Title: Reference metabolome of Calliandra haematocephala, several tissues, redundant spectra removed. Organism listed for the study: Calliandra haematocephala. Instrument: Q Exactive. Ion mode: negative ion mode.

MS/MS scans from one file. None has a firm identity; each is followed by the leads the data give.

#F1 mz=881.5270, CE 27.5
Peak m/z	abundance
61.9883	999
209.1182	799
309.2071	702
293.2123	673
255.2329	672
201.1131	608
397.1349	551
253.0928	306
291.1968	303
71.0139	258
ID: Small ions: 71.0139 C3H3O2-.

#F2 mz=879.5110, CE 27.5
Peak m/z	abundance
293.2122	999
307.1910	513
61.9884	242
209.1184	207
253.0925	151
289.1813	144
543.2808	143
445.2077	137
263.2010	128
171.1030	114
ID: Small ions: 171.1030 C9H15O3-.

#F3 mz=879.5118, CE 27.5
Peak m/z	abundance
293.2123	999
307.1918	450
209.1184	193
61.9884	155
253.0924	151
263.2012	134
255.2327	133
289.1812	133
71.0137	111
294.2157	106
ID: Small ions: 71.0137 C3H3O2-.

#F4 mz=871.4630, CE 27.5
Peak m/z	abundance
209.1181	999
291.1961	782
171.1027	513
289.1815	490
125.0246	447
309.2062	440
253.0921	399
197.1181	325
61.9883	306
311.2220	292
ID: Small ions: 171.1027 C9H15O3-, 125.0246 C6H5O3-.

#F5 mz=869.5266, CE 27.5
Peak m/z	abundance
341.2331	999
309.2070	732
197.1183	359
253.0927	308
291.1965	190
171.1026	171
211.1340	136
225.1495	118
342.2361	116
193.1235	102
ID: Small ions: 171.1026 C9H15O3-.

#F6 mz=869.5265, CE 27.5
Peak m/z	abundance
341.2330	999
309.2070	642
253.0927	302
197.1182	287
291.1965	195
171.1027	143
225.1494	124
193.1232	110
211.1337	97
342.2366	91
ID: Small ions: 171.1027 C9H15O3-.

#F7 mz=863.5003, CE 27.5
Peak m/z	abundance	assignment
863.5004	999	precursor
255.2328	714	C16H31O2-
183.1389	472	C11H19O2-
71.0138	216	C3H3O2-
89.0244	161	C3H5O3-
101.0245	128	C4H5O3-
397.1337	104
61.9883	94
113.0245	68	C5H5O3-
256.2363	64
ID: Ion formula probably C43H75O17-.

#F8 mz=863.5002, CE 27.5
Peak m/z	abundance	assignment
209.1181	999	C12H17O3-
255.2328	530	C16H31O2-
397.1348	418	C15H25O12-
71.0138	139	C3H3O2-
89.0245	136	C3H5O3-
61.9883	129
227.1286	128	C12H19O4-
101.0244	117	C4H5O3-
415.1455	87	C15H27O13-
379.1241	80	C15H23O11-
ID: Ion formula probably C43H75O17-.

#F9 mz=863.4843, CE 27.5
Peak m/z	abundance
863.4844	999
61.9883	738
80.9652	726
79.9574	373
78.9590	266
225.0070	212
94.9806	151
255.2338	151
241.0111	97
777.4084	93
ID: Not annotated.

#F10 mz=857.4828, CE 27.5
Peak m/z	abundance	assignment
277.2171	999	C18H29O2-
307.1912	465	C18H27O4-
291.1959	444
803.4930	341
61.9883	319
325.2015	271	C18H29O5-
857.4835	270	precursor
88.9882	222	C2HO4-
223.1340	222	C13H19O3-
89.0244	188	C3H5O3-
ID: Ion formula probably C44H74O14P-.

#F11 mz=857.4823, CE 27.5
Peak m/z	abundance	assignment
277.2169	999	C18H29O2-
61.9883	491
307.1908	467
289.1808	409	C18H25O3-
71.0178	142
209.1187	138	C12H17O3-
253.0928	137	C9H17O8-
278.2203	97
290.1832	87
367.3436	64
ID: Ion formula probably C44H74O14P-.

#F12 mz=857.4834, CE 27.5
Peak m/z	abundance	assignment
277.2174	999	C18H29O2-
307.1912	390	C18H27O4-
291.1969	368	C18H27O3-
223.1340	351	C13H19O3-
88.9880	317	C2HO4-
61.9882	300
857.4860	285	precursor
803.4890	256
209.1181	210	C12H17O3-
253.2169	210	C16H29O2-
ID: Ion formula probably C44H74O14P-.

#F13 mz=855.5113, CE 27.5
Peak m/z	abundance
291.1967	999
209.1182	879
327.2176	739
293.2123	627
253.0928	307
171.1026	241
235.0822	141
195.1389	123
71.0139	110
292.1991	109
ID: Small ions: 171.1026 C9H15O3-, 71.0139 C3H3O2-.

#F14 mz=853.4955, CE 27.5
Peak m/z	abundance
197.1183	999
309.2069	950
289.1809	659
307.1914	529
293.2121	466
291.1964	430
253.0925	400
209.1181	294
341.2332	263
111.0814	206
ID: Small ions: 111.0814 C7H11O-.

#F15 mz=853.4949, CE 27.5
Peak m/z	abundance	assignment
307.1913	999	C18H27O4-
309.2071	754	C18H29O4-
209.1182	750	C12H17O3-
197.1182	517	C11H17O3-
327.2178	513	C18H31O5-
325.2018	434	C18H29O5-
171.1027	404	C9H15O3-
253.0925	386	C9H17O8-
289.1811	343	C18H25O3-
291.1966	314	C18H27O3-
ID: Ion formula probably C45H73O15-.

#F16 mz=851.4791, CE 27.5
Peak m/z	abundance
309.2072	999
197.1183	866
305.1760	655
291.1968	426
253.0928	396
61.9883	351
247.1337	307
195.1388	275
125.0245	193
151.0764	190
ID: Small ions: 125.0245 C6H5O3-.

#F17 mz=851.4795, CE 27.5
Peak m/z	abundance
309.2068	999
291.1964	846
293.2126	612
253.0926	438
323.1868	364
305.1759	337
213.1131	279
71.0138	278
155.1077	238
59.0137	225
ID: Small ions: 155.1077 C9H15O2-, 71.0138 C3H3O2-, 59.0137 C2H3O2-.

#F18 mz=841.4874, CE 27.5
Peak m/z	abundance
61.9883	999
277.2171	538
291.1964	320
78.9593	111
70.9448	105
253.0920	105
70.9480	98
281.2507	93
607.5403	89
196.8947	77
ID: Ion formula probably C44H74O13P-. Some main peaks are unassigned, so the spectrum may be mixed.

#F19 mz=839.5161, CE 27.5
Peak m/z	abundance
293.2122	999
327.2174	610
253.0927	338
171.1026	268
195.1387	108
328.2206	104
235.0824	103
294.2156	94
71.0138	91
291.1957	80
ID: Small ions: 171.1026 C9H15O3-, 71.0138 C3H3O2-.

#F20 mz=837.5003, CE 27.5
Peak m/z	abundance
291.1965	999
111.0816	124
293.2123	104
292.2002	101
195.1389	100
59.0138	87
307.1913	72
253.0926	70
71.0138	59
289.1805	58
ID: Small ions: 111.0816 C7H11O-, 71.0138 C3H3O2-, 59.0138 C2H3O2-.

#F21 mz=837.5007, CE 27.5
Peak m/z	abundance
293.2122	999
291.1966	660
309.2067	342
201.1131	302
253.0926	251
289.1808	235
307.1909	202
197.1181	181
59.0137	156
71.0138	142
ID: Small ions: 71.0138 C3H3O2-, 59.0137 C2H3O2-.

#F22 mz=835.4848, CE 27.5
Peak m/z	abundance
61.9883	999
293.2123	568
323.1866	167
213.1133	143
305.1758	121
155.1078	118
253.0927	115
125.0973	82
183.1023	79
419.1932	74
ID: Small ions: 155.1078 C9H15O2-, 125.0973 C8H13O-.

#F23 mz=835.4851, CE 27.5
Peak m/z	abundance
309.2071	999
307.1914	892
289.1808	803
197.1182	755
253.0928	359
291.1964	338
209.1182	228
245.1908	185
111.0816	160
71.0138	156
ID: Small ions: 111.0816 C7H11O-, 71.0138 C3H3O2-.

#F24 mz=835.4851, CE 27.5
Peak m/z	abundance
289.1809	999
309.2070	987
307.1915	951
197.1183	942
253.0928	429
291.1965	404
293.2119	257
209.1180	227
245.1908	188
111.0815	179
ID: Small ions: 111.0815 C7H11O-.

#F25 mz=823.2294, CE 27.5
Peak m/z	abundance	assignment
193.1234	999	C12H17O2-
211.1339	430	C12H19O3-
481.1003	392	C21H21O13-
177.0922	290	C11H13O2-
59.0138	279	C2H3O2-
169.0143	244	C7H5O5-
235.1338	244	C14H19O3-
135.0816	233	C9H11O-
253.1445	193	C14H21O4-
125.0245	175	C6H5O3-
ID: Ion formula probably C37H43O21-.

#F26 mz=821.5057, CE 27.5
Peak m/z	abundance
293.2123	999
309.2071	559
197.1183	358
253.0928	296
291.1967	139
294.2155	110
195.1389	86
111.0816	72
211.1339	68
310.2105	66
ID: Small ions: 111.0816 C7H11O-.

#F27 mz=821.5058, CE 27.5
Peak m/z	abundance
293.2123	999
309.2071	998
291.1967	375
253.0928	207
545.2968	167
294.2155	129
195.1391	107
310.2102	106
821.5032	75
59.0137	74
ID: Small ions: 59.0137 C2H3O2-.

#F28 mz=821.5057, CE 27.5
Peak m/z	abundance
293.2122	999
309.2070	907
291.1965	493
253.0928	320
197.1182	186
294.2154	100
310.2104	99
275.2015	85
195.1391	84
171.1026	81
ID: Small ions: 171.1026 C9H15O3-.

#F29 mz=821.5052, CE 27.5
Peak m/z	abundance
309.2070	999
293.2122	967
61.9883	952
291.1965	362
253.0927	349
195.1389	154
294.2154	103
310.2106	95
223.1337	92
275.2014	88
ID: No annotation.

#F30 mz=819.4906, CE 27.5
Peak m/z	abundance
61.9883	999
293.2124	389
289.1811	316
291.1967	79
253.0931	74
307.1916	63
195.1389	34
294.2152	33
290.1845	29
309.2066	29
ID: Ion formula probably C45H71O13-. Some main peaks are unassigned, so the spectrum may be mixed.

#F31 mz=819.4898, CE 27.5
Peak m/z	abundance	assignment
293.2122	999	C18H29O3-
61.9883	647
307.1916	475	C18H27O4-
209.1184	206	C12H17O3-
253.0930	168	C9H17O8-
289.1808	162	C18H25O3-
263.2015	118	C17H27O2-
195.1389	103	C12H19O2-
543.2802	103	C27H43O11-
294.2155	100
ID: Ion formula probably C45H71O13-.

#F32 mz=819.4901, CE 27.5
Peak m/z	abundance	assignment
277.2172	999	C18H29O2-
305.1755	477	C18H25O4-
247.1337	249	C15H19O3-
195.1388	208	C12H19O2-
253.0928	134	C9H17O8-
265.1442	134	C15H21O4-
261.1859	131	C17H25O2-
235.1338	120	C14H19O3-
287.1653	108	C18H23O3-
237.1496	103	C14H21O3-
ID: Ion formula probably C45H71O13-.

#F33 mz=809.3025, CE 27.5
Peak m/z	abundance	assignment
150.0323	999	C8H6O3-•
165.0557	963	C9H9O3-
195.0662	679	C10H11O4-
149.0245	211	C8H5O3-
122.0375	151	C7H6O2-•
565.2075	105	C31H33O10-
151.0399	82	C8H7O3-
180.0430	78
417.1563	76	C22H25O8-
121.0295	62	C7H5O2-
ID: Tentatively COc1cc(C(O)C(CO)Oc2c(OC)cc(C3OCC4C(c5cc(OC)c(OC(CO)C(O)c6ccc(O)c(OC)c6)c(OC)c5)OCC34)cc2OC)ccc1O or a related isomer (C42H50O16, [M-H]-).
Possible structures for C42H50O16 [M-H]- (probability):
- COc1cc(C(O)C(CO)Oc2c(OC)cc(C3OCC4C(c5cc(OC)c(OC(CO)C(O)c6ccc(O)c(OC)c6)c(OC)c5)OCC34)cc2OC)ccc1O (0.17)
- COc1cc(C(O)C(CO)Oc2ccc(C(O)C(CO)Oc3c(OC)cc(C4OCC5C(c6cc(OC)c(O)c(OC)c6)OCC45)cc3OC)cc2OC)ccc1O (0.08)
- COc1cc(C(O)C(CO)Oc2c(OC)cc(C3OCC4C(c5cc(OC)c(OC(CO)C(O)c6cccc(O)c6OC)c(OC)c5)OCC34)cc2OC)ccc1O (0.03)
- none of these (0.72)

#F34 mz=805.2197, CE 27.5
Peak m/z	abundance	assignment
481.0986	999	C21H21O13-
167.0349	530	C8H7O4-
169.0143	324	C7H5O5-
125.0245	316	C6H5O3-
217.1232	233	C14H17O2-
123.0452	213	C7H7O2-
482.1019	137
313.0564	127	C13H13O9-
163.1126	113	C11H15O-
235.1335	99	C14H19O3-
ID: Ion formula probably C37H41O20-.
